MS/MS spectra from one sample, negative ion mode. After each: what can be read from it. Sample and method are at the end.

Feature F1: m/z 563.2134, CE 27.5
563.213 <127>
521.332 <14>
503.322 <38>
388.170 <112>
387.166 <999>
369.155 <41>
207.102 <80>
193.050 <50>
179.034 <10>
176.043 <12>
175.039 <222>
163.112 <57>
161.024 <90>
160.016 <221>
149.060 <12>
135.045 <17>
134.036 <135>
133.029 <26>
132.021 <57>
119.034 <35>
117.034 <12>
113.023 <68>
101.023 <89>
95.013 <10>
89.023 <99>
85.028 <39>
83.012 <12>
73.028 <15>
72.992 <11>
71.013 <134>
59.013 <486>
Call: Ion formula probably C28H35O12-. This spectrum alone may not be enough to confirm it.

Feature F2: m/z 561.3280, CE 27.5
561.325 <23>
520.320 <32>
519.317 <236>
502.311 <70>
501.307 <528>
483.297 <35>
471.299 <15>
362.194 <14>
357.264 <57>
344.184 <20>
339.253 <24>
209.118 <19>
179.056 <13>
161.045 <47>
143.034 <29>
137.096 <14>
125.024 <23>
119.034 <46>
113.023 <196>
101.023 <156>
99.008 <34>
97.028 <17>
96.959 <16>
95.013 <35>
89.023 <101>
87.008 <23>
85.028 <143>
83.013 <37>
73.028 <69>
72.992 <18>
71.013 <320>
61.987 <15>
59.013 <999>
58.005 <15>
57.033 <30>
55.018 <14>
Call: Losses from the precursor: C2H2O to 519.317, C2H4O2 to 501.307. No formula scored well. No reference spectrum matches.

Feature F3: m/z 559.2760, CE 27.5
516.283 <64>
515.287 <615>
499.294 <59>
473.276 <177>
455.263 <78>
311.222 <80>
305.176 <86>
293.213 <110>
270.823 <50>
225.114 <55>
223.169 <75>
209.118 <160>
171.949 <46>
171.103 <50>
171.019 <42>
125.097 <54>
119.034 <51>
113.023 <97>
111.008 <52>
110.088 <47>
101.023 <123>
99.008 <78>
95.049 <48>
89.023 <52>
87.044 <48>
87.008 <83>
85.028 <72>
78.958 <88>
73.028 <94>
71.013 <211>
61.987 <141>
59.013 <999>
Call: Losses from the precursor: CO2 to 515.287, C3H2O3 to 473.276. Low-mass fragments fit 125.097 C8H13O-. No formula scored well. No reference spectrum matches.

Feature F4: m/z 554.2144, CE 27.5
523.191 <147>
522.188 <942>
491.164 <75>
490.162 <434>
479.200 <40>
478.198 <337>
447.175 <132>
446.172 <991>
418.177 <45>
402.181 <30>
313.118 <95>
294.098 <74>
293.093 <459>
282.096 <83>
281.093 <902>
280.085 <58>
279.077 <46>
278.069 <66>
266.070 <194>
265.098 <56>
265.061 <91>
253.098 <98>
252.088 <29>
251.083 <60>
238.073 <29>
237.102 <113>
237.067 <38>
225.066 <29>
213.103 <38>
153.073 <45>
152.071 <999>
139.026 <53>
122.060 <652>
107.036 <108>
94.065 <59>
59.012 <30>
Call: C28H32N3O9-; most likely C28H33N3O9 as [M-H]-. No structure assigned.
Peak assignments: 251.083 C15H11N2O2-; 253.098 C15H13N2O2-; 265.098 C16H13N2O2-; 266.070 C15H10N2O3-•; 281.093 C16H13N2O3-; 293.093 C17H13N2O3-; 418.177 C24H24N3O4-; 446.172 C25H24N3O5-; 478.198 C26H28N3O6- (loss of C2H4O3); 490.162 C26H24N3O7- (loss of C2H8O2); 522.188 C27H28N3O8- (loss of CH4O)

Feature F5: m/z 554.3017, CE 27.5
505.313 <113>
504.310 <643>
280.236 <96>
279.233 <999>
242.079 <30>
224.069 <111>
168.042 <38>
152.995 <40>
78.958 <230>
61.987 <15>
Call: Likely the lipid LPC 18:2 (C26H50NO7P, [M+Cl]-).
Peak assignments: 279.233 C18H31O2-

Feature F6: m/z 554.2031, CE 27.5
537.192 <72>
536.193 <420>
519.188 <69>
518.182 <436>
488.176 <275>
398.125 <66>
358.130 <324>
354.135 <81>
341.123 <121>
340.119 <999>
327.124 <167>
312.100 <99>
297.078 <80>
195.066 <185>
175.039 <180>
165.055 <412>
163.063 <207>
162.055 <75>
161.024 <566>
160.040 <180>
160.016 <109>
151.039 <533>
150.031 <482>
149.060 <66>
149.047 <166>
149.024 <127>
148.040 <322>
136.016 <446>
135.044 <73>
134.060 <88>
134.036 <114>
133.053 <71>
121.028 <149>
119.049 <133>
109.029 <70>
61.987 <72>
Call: Losses from the precursor: H2O to 536.193, 2 H2O to 518.182. Low-mass fragments fit 150.031 C6H4N3O2-, 149.047 C6H5N4O-. No formula scored well. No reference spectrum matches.

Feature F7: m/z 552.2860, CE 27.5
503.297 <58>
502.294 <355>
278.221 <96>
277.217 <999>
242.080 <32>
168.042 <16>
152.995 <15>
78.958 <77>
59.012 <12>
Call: Tentatively the lipid LPC 18:3 (C26H48NO7P, [M+Cl]-).
Peak assignments: 277.217 C18H29O2-

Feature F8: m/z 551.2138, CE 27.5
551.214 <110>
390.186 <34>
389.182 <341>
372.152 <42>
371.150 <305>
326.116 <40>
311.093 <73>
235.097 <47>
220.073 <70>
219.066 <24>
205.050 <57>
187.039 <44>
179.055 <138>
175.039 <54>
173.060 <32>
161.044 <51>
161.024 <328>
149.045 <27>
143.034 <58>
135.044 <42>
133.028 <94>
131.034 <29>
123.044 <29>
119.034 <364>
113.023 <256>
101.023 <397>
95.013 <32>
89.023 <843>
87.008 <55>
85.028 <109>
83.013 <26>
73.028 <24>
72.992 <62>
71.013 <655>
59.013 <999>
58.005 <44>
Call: Ion formula probably C27H35O12-. This spectrum alone may not be enough to confirm it.

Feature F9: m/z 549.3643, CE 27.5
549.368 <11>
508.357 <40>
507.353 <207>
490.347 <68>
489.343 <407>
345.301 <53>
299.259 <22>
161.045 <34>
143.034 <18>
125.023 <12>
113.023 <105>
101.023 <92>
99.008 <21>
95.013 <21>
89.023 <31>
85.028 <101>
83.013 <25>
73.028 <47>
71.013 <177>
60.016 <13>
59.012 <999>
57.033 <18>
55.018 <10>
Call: Ion formula probably C28H53O10-. This spectrum alone may not be enough to confirm it.

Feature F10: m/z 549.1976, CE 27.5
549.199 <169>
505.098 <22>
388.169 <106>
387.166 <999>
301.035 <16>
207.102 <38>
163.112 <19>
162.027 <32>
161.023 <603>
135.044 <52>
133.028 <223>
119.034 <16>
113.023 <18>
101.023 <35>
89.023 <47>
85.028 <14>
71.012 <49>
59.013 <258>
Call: Ion formula probably C27H33O12-. This spectrum alone may not be enough to confirm it.

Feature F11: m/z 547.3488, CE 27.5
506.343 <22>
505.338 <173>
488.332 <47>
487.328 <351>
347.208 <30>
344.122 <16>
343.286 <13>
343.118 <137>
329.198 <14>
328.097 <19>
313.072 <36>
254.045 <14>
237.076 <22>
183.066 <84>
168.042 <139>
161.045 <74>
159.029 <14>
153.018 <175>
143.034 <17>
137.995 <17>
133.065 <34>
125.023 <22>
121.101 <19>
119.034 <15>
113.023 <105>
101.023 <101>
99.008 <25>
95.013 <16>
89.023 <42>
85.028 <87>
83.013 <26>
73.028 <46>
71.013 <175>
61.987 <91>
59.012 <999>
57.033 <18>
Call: Losses from the precursor: C2H2O to 505.338, C2H4O2 to 487.328. Low-mass fragments fit 168.042 C6H6N3O3-. No formula scored well. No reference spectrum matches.

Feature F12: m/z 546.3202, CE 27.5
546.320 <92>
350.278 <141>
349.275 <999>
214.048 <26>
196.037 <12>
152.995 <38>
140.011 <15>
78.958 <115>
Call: C27H49NO8P-; most likely C27H50NO8P as [M-H]-. No structure assigned. Likely class: Glycerophospholipids.
Candidates for C27H50NO8P [M-H]-, with the chance of each: CCCCCc1oc(CCCCCCCCCCC(=O)OCC(O)COP(=O)(O)OCCN)c(C)c1C (in silico) 9%; CCCCCc1oc(CCCCCCCCCCC(=O)OC(CO)COP(=O)(O)OCCN)c(C)c1C (in silico) 4%; not listed 87%
Peak assignments: 349.275 C22H37O3-; 546.320 C27H49NO8P- precursor

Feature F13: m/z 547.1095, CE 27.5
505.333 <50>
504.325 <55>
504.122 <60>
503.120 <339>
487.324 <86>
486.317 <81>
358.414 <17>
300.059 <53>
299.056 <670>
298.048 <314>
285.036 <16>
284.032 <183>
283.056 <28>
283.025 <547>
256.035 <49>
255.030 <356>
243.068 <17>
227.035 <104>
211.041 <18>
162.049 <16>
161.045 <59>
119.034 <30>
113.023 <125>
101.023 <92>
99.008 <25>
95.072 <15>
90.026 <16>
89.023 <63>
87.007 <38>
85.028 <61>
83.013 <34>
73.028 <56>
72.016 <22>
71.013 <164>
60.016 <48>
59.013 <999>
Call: C25H23O14-; most likely C25H24O14 as [M-H]-. No structure assigned.
Candidates for C25H24O14 [M-H]-, with the chance of each: COc1c(OC2OC(COC(=O)CC(=O)O)C(O)C(O)C2O)cc2occ(-c3ccc(O)cc3)c(=O)c2c1O 16%; COc1c(OC2OC(COC(=O)CC(=O)O)C(O)C(O)C2O)cc2oc(-c3ccc(O)cc3)cc(=O)c2c1O 6%; not listed 78%
Peak assignments: 227.035 C13H7O4-; 298.048 C16H10O6-•; 299.056 C16H11O6-; 503.120 C24H23O12- (loss of CO2)

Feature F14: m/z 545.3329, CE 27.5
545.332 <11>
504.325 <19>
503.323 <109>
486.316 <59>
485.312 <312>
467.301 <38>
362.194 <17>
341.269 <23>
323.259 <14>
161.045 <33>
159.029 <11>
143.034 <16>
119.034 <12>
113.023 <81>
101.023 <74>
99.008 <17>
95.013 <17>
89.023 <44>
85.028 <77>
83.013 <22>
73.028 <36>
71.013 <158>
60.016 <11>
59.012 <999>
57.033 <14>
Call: Losses from the precursor: C2H2O to 503.323, C2H4O2 to 485.312. No formula scored well. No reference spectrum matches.

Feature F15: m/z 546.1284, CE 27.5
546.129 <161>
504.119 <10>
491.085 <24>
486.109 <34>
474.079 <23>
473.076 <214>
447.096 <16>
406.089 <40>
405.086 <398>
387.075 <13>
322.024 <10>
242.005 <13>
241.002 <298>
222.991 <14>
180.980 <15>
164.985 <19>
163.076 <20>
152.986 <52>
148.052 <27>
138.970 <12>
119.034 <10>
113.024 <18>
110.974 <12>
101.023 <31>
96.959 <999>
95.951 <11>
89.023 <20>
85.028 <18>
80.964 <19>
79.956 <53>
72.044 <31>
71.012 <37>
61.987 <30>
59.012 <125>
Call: No formula scored well. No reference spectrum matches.

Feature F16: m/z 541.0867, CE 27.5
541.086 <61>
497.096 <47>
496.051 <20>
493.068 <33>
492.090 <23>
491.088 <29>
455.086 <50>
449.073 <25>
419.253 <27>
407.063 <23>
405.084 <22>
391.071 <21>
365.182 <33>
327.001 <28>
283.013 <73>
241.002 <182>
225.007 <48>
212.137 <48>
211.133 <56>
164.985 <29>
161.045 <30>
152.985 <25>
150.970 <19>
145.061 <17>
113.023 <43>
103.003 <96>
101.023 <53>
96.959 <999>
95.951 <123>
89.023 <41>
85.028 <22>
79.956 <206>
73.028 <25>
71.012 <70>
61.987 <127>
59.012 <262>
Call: Ion formula probably C19H25O16S-.

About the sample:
Source given for the study: Portulaca oleracea
Acquired on: Q Exactive
Data set: Reference metabolome of Portulaca oleracea, several tissues, redundant spectra removed
